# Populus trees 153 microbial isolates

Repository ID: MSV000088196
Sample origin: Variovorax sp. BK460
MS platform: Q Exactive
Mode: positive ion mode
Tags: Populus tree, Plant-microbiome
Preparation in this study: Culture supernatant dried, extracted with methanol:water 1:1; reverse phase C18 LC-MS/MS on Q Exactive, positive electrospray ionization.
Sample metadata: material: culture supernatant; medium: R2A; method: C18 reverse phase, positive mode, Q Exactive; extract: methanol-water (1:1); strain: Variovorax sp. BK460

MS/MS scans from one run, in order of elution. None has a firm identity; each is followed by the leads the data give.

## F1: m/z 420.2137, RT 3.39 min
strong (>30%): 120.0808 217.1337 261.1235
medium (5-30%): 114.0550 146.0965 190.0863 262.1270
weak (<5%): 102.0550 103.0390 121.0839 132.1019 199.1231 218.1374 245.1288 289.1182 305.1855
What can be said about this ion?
Likely formula C21H29N3O6 ([M+H]+, ion C21H30N3O6+).
Annotated peaks: 114.0550 C5H8NO2+ | 132.1019 C6H14NO2+ | 146.0965 C10H12N+ | 190.0863 C11H12NO2+ | 217.1337 C13H17N2O+ | 245.1288 C14H17N2O2+ | 261.1235 C14H17N2O3+ | 289.1182 C15H17N2O4+

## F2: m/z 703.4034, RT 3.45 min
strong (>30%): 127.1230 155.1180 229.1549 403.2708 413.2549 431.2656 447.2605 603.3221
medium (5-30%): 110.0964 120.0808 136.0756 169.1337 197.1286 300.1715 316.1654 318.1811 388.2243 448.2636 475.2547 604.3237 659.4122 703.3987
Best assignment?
Precursor loses CO2 to 659.4122. Fragments with one fitting formula: 169.1337 C9H17N2O+, 155.1180 C8H15N2O+, 136.0756 C8H10NO+, 127.1230 C7H15N2+, 110.0964 C7H12N+. Commonly read as 136.0756 (tyrosine immonium), though other structures fit.

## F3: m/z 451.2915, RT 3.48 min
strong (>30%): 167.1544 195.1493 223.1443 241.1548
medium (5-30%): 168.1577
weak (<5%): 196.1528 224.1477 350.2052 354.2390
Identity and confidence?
Best ion formula, uncertain: C23H39N4O5+.
Annotated peaks: 167.1544 C10H19N2+ | 195.1493 C11H19N2O+ | 223.1443 C12H19N2O2+ | 241.1548 C12H21N2O3+

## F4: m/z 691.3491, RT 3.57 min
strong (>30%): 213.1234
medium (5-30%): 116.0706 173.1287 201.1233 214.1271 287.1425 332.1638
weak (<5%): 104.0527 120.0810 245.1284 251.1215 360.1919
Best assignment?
Best ion formula, uncertain: C33H51N6O8S+. Likely class: Polypeptides.
Annotated peaks: 116.0706 C5H10NO2+ | 173.1287 C8H17N2O2+ | 201.1233 C9H17N2O3+ | 213.1234 C10H17N2O3+ | 245.1284 C14H17N2O2+

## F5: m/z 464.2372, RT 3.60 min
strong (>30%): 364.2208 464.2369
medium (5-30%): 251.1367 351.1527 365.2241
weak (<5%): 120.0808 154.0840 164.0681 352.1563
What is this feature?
Best ion formula, uncertain: C21H35N3NaO7+.
Annotated peaks: 251.1367 C11H20N2NaO3+ | 351.1527 C15H24N2NaO6+ | 364.2208 C17H31N3NaO4+ | 464.2369 precursor

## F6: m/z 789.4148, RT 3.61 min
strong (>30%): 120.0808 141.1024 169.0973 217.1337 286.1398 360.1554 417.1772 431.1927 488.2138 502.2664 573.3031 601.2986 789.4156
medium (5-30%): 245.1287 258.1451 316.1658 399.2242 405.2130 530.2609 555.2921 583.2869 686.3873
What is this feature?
Best ion formula, uncertain: C37H57N8O11+.
Annotated peaks: 141.1024 C7H13N2O+ | 169.0973 C8H13N2O2+ | 217.1337 C13H17N2O+ | 245.1287 C14H17N2O2+ | 258.1451 C11H20N3O4+ | 286.1398 C12H20N3O5+ | 316.1658 C17H22N3O3+ | 686.3873 C34H52N7O8+ | 789.4156 precursor

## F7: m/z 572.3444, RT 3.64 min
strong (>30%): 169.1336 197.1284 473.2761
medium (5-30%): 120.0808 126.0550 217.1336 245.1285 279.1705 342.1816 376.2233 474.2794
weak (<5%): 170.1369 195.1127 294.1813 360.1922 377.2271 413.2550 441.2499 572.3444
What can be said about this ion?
[M+H]+ of C30H45N5O6; a weak lead is CC(C)CC(NC(=O)C(Cc1ccccc1)NC(=O)C1CCCN1C(=O)C1CCCN1C(=O)C(N)C(C)C)C(=O)O or something close to it. Likely class: Polypeptides.
Structure candidates for C30H45N5O6 [M+H]+, most likely first: CC(C)CC(NC(=O)C(Cc1ccccc1)NC(=O)C1CCCN1C(=O)C1CCCN1C(=O)C(N)C(C)C)C(=O)O: 0.56 | CCC(C)C(NC(=O)C(Cc1ccccc1)NC(=O)C1CCCN1C(=O)C1CCCN1C(=O)C(N)C(C)C)C(=O)O (in silico): 0.05 | something else: 0.39
Annotated peaks: 126.0550 C6H8NO2+ | 169.1336 C9H17N2O+ | 197.1284 C10H17N2O2+ | 217.1336 C13H17N2O+ | 245.1285 C14H17N2O2+ | 279.1705 C15H23N2O3+ | 294.1813 C15H24N3O3+ | 342.1816 C19H24N3O3+ | 360.1922 C19H26N3O4+ | 376.2233 C20H30N3O4+ | 473.2761 C25H37N4O5+ | 572.3444 precursor

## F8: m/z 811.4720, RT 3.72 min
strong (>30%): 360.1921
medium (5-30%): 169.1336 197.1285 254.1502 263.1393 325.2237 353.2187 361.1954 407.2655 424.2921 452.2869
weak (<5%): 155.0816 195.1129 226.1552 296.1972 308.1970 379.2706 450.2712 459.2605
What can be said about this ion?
Best ion formula, uncertain: C41H63N8O9+.
Annotated peaks: 169.1336 C9H17N2O+ | 197.1285 C10H17N2O2+ | 254.1502 C12H20N3O3+ | 263.1393 C14H19N2O3+ | 308.1970 C16H26N3O3+ | 325.2237 C16H29N4O3+

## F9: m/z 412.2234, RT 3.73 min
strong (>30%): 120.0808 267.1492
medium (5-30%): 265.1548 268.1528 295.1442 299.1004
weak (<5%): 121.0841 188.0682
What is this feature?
[M+H]+ of C23H29N3O4; probably Phe-Phe-Val, CC(C)C(NC(=O)C(Cc1ccccc1)NC(=O)C(N)Cc1ccccc1)C(=O)O or a near isomer. Likely class: Carboxylic acids and derivatives.
Structure candidates for C23H29N3O4 [M+H]+, most likely first: Phe-Phe-Val, CC(C)C(NC(=O)C(Cc1ccccc1)NC(=O)C(N)Cc1ccccc1)C(=O)O: 0.73 | something else: 0.27
Annotated peaks: 265.1548 C14H21N2O3+ | 267.1492 C17H19N2O+ | 295.1442 C18H19N2O2+

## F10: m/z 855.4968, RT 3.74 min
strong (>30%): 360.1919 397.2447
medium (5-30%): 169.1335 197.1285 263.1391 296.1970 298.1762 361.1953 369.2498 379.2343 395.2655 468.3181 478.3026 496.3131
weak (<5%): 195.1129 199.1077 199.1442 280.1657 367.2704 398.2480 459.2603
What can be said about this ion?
[M+H]+ of C43H66N8O10; a weak lead is CC(C)C(NC(=O)C(NC(=O)C1CCCN1C(=O)C(N)C(C)O)C(C)C)C(=O)NC(C(=O)N1CCCC1C(=O)N1CCCC1C(=O)NC(Cc1ccccc1)C(=O)O)C(C)C or something close to it. Likely class: Polypeptides.
Structure candidates for C43H66N8O10 [M+H]+, most likely first: CC(C)C(NC(=O)C(NC(=O)C1CCCN1C(=O)C(N)C(C)O)C(C)C)C(=O)NC(C(=O)N1CCCC1C(=O)N1CCCC1C(=O)NC(Cc1ccccc1)C(=O)O)C(C)C: 0.63 | something else: 0.37
Annotated peaks: 169.1335 C9H17N2O+ | 197.1285 C10H17N2O2+ | 263.1391 C14H19N2O3+ | 296.1970 C15H26N3O3+ | 298.1762 C14H24N3O4+

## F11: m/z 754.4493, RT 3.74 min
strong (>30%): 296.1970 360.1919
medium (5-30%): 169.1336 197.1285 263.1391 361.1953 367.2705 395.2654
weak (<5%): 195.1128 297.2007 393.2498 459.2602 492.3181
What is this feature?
Likely formula C39H59N7O8 ([M+H]+, ion C39H60N7O8+). Likely class: Polypeptides.
Structure candidates for C39H59N7O8 [M+H]+, most likely first: CC(C)C(N)C(=O)N1CCCC1C(=O)NC(C(=O)NC(C(=O)N1CCCC1C(=O)N1CCCC1C(=O)NC(Cc1ccccc1)C(=O)O)C(C)C)C(C)C (in silico): 0.12 | something else: 0.88
Annotated peaks: 169.1336 C9H17N2O+ | 197.1285 C10H17N2O2+ | 263.1391 C14H19N2O3+ | 296.1970 C15H26N3O3+

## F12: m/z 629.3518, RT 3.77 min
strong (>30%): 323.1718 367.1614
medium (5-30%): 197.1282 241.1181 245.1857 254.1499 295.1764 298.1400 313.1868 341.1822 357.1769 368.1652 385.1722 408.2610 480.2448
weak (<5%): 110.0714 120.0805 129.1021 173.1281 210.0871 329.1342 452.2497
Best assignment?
Best ion formula, uncertain: C28H49N6O10+.
Annotated peaks: 173.1281 C8H17N2O2+ | 197.1282 C10H17N2O2+ | 210.0871 C9H12N3O3+ | 241.1181 C11H17N2O4+ | 245.1857 C12H25N2O3+ | 254.1499 C12H20N3O3+ | 298.1400 C13H20N3O5+ | 323.1718 C15H23N4O4+ | 341.1822 C15H25N4O5+ | 385.1722 C16H25N4O7+ | 480.2448 C22H34N5O7+

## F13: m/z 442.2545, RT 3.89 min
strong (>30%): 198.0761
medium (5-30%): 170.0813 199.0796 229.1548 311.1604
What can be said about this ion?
Likely formula C21H35N3O7 ([M+H]+, ion C21H36N3O7+). This scan alone may not settle the call.
Annotated peaks: 170.0813 C8H12NO3+ | 198.0761 C9H12NO4+ | 229.1548 C11H21N2O3+ | 311.1604 C15H23N2O5+

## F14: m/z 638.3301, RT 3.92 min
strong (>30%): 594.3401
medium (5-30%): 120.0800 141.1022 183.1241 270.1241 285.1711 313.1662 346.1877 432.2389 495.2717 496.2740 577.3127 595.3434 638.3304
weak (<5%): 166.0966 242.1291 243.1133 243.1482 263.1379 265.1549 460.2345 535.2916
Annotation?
Best ion formula, uncertain: C32H44N7O7+.
Annotated peaks: 141.1022 C7H13N2O+ | 183.1241 C8H15N4O+ | 242.1291 C14H16N3O+ | 265.1549 C14H21N2O3+ | 270.1241 C15H16N3O2+ | 285.1711 C16H21N4O+ | 313.1662 C17H21N4O2+ | 346.1877 C17H24N5O3+ | 495.2717 C26H35N6O4+ | 535.2916 C30H39N4O5+ | 577.3127 C31H41N6O5+ | 594.3401 C31H44N7O5+ | 638.3304 precursor

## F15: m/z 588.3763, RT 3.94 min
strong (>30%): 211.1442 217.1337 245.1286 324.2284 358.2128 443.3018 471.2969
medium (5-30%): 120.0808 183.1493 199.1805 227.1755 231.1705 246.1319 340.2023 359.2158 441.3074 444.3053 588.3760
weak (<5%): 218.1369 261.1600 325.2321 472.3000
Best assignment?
[M+H]+ of C31H49N5O6; a weak lead is CCC(C)C(NC(=O)C1CCCN1C(=O)C(N)Cc1ccccc1)C(=O)NC(CC(C)C)C(=O)NC(C(=O)O)C(C)C or something close to it. Likely class: Polypeptides.
Structure candidates for C31H49N5O6 [M+H]+, most likely first: CCC(C)C(NC(=O)C(NC(=O)C1CCCN1C(=O)C(N)Cc1ccccc1)C(C)CC)C(=O)NC(C(=O)O)C(C)C: 0.15 | CCC(C)C(NC(=O)C1CCCN1C(=O)C(N)Cc1ccccc1)C(=O)NC(CC(C)C)C(=O)NC(C(=O)O)C(C)C: 0.04 | something else: 0.81
Annotated peaks: 183.1493 C10H19N2O+ | 199.1805 C11H23N2O+ | 211.1442 C11H19N2O2+ | 217.1337 C13H17N2O+ | 227.1755 C12H23N2O2+ | 231.1705 C11H23N2O3+ | 245.1286 C14H17N2O2+ | 324.2284 C17H30N3O3+ | 340.2023 C20H26N3O2+ | 358.2128 C20H28N3O3+ | 441.3074 C22H41N4O5+ | 443.3018 C25H39N4O3+ | 471.2969 C26H39N4O4+ | 588.3760 precursor

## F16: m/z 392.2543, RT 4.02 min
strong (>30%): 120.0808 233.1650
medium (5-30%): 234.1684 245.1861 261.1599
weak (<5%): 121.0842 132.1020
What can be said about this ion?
[M+H]+ of C21H33N3O4; a weak lead is Phe-Leu-Leu, CC(C)CC(NC(=O)C(CC(C)C)NC(=O)C(N)Cc1ccccc1)C(=O)O or something close to it.
Structure candidates for C21H33N3O4 [M+H]+, most likely first: Phe-Leu-Leu, CC(C)CC(NC(=O)C(CC(C)C)NC(=O)C(N)Cc1ccccc1)C(=O)O: 0.34 | Phe-Leu-Ile, CCC(C)C(NC(=O)C(CC(C)C)NC(=O)C(N)Cc1ccccc1)C(=O)O: 0.14 | Phe-Ile-Leu, CCC(C)C(NC(=O)C(N)Cc1ccccc1)C(=O)NC(CC(C)C)C(=O)O: 0.08 | Phe-Ile-Ile, CCC(C)C(NC(=O)C(NC(=O)C(N)Cc1ccccc1)C(C)CC)C(=O)O: 0.05 | something else: 0.39
Annotated peaks: 233.1650 C14H21N2O+ | 245.1861 C12H25N2O3+ | 261.1599 C15H21N2O2+

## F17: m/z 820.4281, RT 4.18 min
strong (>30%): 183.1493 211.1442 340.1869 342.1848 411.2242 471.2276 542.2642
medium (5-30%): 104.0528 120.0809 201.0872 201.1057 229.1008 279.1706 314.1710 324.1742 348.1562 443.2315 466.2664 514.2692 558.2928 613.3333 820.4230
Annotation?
Best ion formula, uncertain: C39H62N7O10S+.
Annotated peaks: 104.0528 C4H10NS+ | 183.1493 C10H19N2O+ | 201.0872 C8H13N2O4+ | 201.1057 C9H17N2OS+ | 211.1442 C11H19N2O2+ | 279.1706 C15H23N2O3+ | 314.1710 C14H24N3O5+ | 542.2642 C24H40N5O7S+ | 820.4230 precursor

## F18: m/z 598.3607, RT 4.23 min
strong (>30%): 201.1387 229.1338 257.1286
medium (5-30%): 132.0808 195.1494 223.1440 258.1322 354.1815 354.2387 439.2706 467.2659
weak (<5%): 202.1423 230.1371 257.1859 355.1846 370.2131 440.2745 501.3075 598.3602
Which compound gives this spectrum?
Likely formula C32H47N5O6 ([M+H]+, ion C32H48N5O6+). Likely class: Carboxylic acids and derivatives.
Annotated peaks: 132.0808 C9H10N+ | 195.1494 C11H19N2O+ | 201.1387 C13H17N2+ | 223.1440 C12H19N2O2+ | 229.1338 C14H17N2O+ | 257.1286 C15H17N2O2+ | 354.1815 C20H24N3O3+ | 354.2387 C18H32N3O4+ | 439.2706 C25H35N4O3+ | 467.2659 C26H35N4O4+ | 598.3602 precursor

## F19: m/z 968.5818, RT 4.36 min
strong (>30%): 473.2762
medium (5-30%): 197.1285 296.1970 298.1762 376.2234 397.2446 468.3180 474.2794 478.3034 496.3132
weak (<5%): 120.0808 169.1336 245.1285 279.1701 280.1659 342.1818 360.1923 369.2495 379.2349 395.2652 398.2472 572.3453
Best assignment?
[M+H]+ of C49H77N9O11; a weak lead is CC(C)CC(NC(=O)C(Cc1ccccc1)NC(=O)C1CCCN1C(=O)C1CCCN1C(=O)C(NC(=O)C(NC(=O)C(NC(=O)C1CCCN1C(=O)C(N)C(C)O)C(C)C)C(C)C)C(C)C)C(=O)O or something close to it. Likely class: Polypeptides.
Structure candidates for C49H77N9O11 [M+H]+, most likely first: CC(C)CC(NC(=O)C(Cc1ccccc1)NC(=O)C1CCCN1C(=O)C1CCCN1C(=O)C(NC(=O)C(NC(=O)C(NC(=O)C1CCCN1C(=O)C(N)C(C)O)C(C)C)C(C)C)C(C)C)C(=O)O: 0.38 | something else: 0.62
Annotated peaks: 197.1285 C10H17N2O2+ | 296.1970 C15H26N3O3+ | 298.1762 C14H24N3O4+

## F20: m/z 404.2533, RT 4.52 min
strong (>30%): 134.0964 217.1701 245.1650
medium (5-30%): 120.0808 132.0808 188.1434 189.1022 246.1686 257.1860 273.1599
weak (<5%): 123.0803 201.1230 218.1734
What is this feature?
Likely formula C22H33N3O4 ([M+H]+, ion C22H34N3O4+). Likely class: Carboxylic acids and derivatives.
Annotated peaks: 132.0808 C9H10N+ | 134.0964 C9H12N+ | 188.1434 C13H18N+ | 189.1022 C11H13N2O+ | 217.1701 C14H21N2+ | 245.1650 C15H21N2O+ | 257.1860 C13H25N2O3+ | 273.1599 C16H21N2O2+

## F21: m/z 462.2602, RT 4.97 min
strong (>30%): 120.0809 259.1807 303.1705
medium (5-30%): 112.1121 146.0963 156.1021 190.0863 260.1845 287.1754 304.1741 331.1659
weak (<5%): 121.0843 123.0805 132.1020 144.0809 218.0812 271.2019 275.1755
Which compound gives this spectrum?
Likely formula C24H35N3O6 ([M+H]+, ion C24H36N3O6+).
Annotated peaks: 112.1121 C7H14N+ | 146.0963 C10H12N+ | 156.1021 C8H14NO2+ | 190.0863 C11H12NO2+ | 259.1807 C16H23N2O+ | 271.2019 C14H27N2O3+ | 287.1754 C17H23N2O2+ | 303.1705 C17H23N2O3+ | 331.1659 C18H23N2O4+

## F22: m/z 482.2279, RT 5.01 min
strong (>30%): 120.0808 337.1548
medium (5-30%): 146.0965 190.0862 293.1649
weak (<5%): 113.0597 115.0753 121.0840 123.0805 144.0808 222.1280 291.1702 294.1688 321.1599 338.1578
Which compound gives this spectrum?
Likely formula C26H31N3O6 ([M+H]+, ion C26H32N3O6+).
Annotated peaks: 146.0965 C10H12N+ | 190.0862 C11H12NO2+ | 222.1280 C16H16N+ | 291.1702 C16H23N2O3+ | 293.1649 C19H21N2O+ | 337.1548 C20H21N2O3+
